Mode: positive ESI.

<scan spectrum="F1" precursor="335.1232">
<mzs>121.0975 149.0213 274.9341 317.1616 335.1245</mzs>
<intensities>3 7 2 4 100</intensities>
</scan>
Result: Ion formula probably C19H20NaO4+. This ion alone may not settle the call. Eluted at 261 s.

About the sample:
Species: Homo sapiens
Sample metadata: genotype: vector control; material: HuH-7_Lok liver cell line cells; medium: delipidated serum DMEM; treatment: BSA-oleate; dose: 200 µM oleate for 24 h; strain: HuH-7_Lok
Study: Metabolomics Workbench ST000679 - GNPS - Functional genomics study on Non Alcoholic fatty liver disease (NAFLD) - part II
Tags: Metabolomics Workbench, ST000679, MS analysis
